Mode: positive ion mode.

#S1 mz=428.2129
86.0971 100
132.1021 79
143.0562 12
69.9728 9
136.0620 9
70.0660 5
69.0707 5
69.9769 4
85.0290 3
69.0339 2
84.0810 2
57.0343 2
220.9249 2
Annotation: Small ions: 132.1021 C6H14NO2+, 86.0971 C5H12N+. Tentative formulas, best first: C17H34NO11+ (score 0.55, explains 56%). Energy setting: 27.5.

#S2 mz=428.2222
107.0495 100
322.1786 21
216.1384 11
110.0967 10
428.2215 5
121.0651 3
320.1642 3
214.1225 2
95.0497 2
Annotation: Small ions: 110.0967 C7H12N+, 107.0495 C7H7O+. Energy setting: 27.5.

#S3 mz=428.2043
184.0733 100 C5H15NO4P+
104.1074 81 C5H14NO+
86.0970 43 C5H12N+
125.0000 24 C2H6O4P+
428.2045 15 C17H35NO9P+ precursor
60.0816 14 C3H10N+
71.0737 6
410.1933 5
98.9846 4 H4O4P+
55.0552 4 C4H7+
269.1746 4
392.1833 3
97.1015 3
67.0548 2
125.0965 2
81.0704 2
79.0549 2
Annotation: Probably LPC 9:1;O2, C17H34NO9P, as [M+H]+. Confidence 0.78. Energy setting: 27.5.

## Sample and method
Organism listed for the study: Cucurbita moschata
Acquired on: Q Exactive
Dataset: Reference metabolome of Cucurbita moschata, several tissues, redundant spectra removed
